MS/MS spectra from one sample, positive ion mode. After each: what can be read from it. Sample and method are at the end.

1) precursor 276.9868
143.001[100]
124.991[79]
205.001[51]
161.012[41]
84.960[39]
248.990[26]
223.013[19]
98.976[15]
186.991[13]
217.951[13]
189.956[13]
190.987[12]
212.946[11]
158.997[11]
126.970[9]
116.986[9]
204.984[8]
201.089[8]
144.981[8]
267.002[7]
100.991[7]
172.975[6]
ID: Reads as calcium adduct ion (CaC8H8NO6Na+). Retention 0.9 min.

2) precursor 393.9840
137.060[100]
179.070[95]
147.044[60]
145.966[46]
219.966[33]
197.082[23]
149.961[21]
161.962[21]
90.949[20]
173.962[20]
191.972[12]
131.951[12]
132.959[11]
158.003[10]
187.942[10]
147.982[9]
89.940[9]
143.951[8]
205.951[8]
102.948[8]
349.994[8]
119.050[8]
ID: Reads as inorganic or metal-containing ion. Retention 1.0 min.

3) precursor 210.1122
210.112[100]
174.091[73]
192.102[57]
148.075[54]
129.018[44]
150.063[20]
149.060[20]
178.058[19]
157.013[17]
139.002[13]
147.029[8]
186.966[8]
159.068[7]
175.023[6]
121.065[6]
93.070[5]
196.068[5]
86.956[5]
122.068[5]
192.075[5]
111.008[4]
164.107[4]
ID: Neutral losses: H2O to 192.102, 2 H2O to 174.091. Likely formula C11H15NO3 ([M+H]+, ion C11H16NO3+). Retention 1.0 min.

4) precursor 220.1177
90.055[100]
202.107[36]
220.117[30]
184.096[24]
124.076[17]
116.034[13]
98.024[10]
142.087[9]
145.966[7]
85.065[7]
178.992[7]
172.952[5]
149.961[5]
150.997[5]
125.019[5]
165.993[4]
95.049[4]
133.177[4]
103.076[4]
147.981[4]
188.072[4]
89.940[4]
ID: Neutral losses: H2O to 202.107, 2 H2O to 184.096. Likely pantothenic acid, CC(C)(CO)C(O)C(=O)NCCC(=O)O (C9H17NO5, [M+H]+). Retention 1.7 min.
Candidates for C9H17NO5 [M+H]+, with the chance of each: pantothenic acid, CC(C)(CO)C(O)C(=O)NCCC(=O)O: 0.82; other: 0.18

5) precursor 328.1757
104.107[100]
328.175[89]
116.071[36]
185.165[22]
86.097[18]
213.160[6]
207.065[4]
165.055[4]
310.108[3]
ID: Fragments with one fitting formula: 116.071 C5H10NO2+, 104.107 C5H14NO+, 86.097 C5H12N+. Often a marker: 104.107 (choline), 86.097 (leucine or isoleucine immonium); isomers are possible. Tentative formulas, best first: C16H26NO6+, score 0.48. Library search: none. Retention 2.6 min.

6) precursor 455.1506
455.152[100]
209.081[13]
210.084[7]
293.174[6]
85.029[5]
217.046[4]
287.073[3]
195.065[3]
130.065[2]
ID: Fragments with one fitting formula: 130.065 C9H8N+, 85.029 C4H5O2+. Often a marker: 130.065 (indole methylene); isomers are possible. No formula scored well. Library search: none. Retention 2.8 min.

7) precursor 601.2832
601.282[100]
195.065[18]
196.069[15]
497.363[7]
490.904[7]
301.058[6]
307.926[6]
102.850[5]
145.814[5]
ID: The ion is C27H46NaO13+. This ion alone may not settle the call. Retention 2.9 min.

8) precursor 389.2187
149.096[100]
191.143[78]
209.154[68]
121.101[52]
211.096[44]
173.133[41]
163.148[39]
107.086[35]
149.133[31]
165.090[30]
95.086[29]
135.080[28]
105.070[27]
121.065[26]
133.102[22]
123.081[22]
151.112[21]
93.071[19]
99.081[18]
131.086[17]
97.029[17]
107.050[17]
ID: Fragments with one fitting formula: 173.133 C13H17+, 149.096 C10H13O+, 121.101 C9H13+. No formula scored well. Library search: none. Retention 3.2 min.

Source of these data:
Species: Stachytarpheta cayennensis
Instrument: Q Exactive
Latitude and longitude as deposited: 21.62 N, 158.01 W
Method: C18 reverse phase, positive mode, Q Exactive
Extract: methanol-water (4:1)
Material: plant
Title: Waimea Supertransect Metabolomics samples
